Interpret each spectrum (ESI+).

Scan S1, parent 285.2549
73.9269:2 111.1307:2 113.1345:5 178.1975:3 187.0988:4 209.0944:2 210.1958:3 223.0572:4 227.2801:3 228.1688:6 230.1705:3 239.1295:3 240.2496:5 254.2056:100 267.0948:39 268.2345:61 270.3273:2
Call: Ion formula C16H33N2O2+; adduct and structure open. A better scan would help confirm this. Some main peaks are unassigned, so the spectrum may be mixed. RT = 185 s

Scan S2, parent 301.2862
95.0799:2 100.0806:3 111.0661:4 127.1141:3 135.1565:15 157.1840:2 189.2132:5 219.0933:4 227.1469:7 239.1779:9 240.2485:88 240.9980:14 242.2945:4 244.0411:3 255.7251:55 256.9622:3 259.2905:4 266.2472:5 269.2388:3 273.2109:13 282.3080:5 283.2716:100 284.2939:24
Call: Ion formula C17H37N2O2+; adduct and structure open. A better scan would help confirm this. Some main peaks are unassigned, so the spectrum may be mixed. RT = 186 s

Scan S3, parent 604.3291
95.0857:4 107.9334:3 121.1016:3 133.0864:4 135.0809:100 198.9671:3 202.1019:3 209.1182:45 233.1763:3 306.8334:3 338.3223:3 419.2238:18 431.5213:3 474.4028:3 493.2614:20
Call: [M+NH4]+ of C36H42O7, probably CC(C)(c1ccc(O)cc1)c1ccc(OCC(O)COc2ccc(C(C)(C)c3ccc(OCC(O)CO)cc3)cc2)cc1. Estimated probability 0.74. RT = 214 s.
Assigned peaks: 95.0857 C7H11+ | 135.0809 C9H11O+ (*C(C)(C)c1ccc(O)cc1) | 209.1182 C12H17O3+ (*C(C)(C)c1ccc(OCC(O)CO)cc1) | 419.2238 C27H31O4+ (loss of C9H15NO3) | 493.2614 C30H37O6+ (loss of C6H9NO)
Candidates for C36H42O7 [M+NH4]+, with the chance of each: CC(C)(c1ccc(O)cc1)c1ccc(OCC(O)COc2ccc(C(C)(C)c3ccc(OCC(O)CO)cc3)cc2)cc1 0.74 | CC(C)(c1ccc(OCC(O)CO)cc1)c1ccc(Oc2ccc(C(C)(C)c3ccc(OCC(O)CO)cc3)cc2)cc1 0.04 | none of these 0.22

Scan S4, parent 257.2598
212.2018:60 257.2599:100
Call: Tentative composition C15H33N2O+. A better scan would help confirm this. Estimated probability 0.81. RT = 266 s.
Assigned peaks: 212.2018 C13H26NO+ (loss of C2H7N) | 257.2599 C15H33N2O+ (precursor)
Candidates for C15H32N2O [M+H]+, with the chance of each: N-[3-(dimethylamino)propyl]decanamide, CCCCCCCCCC(=O)NCCCN(C)C 0.12 | pemerid, CN(C)CCCOC1CC(C)(C)N(C)C(C)(C)C1 0.04 | N-[2-(dimethylamino)ethyl]undecanamide, CCCCCCCCCCC(=O)NCCN(C)C 0.04 | none of these 0.80

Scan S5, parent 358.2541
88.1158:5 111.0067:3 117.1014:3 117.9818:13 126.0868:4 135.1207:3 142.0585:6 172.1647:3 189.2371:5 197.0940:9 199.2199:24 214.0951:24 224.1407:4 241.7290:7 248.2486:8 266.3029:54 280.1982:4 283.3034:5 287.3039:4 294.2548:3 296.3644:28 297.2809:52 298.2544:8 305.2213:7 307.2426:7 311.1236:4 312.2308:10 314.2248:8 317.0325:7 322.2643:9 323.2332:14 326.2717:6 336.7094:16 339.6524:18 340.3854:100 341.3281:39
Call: Tentative composition C26H32N+. A better scan would help confirm this. Some main peaks are unassigned, so the spectrum may be mixed. RT = 267 s

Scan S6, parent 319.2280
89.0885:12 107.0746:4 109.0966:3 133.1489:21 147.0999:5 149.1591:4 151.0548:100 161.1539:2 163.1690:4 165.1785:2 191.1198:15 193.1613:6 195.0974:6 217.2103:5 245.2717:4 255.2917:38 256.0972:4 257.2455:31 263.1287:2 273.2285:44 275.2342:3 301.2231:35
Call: C20H31O3+; most likely C20H30O3 as [M+H]+. No structure assigned. Some main peaks are unassigned, so the spectrum may be mixed. RT = 269 s

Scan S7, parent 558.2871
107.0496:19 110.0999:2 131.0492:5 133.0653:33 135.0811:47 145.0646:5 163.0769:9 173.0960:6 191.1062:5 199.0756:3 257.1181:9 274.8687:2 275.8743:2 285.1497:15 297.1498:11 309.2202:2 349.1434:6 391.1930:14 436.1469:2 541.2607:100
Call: C34H40NO6+; most likely C34H36O6 as [M+NH4]+. No structure assigned. Estimated probability 0.76. RT = 277 s.
Assigned peaks: 107.0496 C7H7O+ | 131.0492 C9H7O+ | 133.0653 C9H9O+ | 135.0811 C9H11O+ | 145.0646 C10H9O+ | 163.0769 C10H11O2+ | 173.0960 C12H13O+ | 257.1181 C16H17O3+ | 285.1497 C18H21O3+ | 297.1498 C19H21O3+ | 391.1930 C25H27O4+ (loss of C9H13NO2) | 541.2607 C34H37O6+ (loss of NH3)

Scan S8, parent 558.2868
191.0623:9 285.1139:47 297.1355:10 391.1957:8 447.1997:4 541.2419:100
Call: Ion formula C34H40NO6+; adduct and structure open. A better scan would help confirm this. RT = 305 s

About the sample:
Species: Homo sapiens
Mass spectrometer: LTQ Orbitrap Velos
Strain: HEK293T
Treatment: viral protein NSP5 C145A mutant plasmid
Material: cells
Time: 48 h
Data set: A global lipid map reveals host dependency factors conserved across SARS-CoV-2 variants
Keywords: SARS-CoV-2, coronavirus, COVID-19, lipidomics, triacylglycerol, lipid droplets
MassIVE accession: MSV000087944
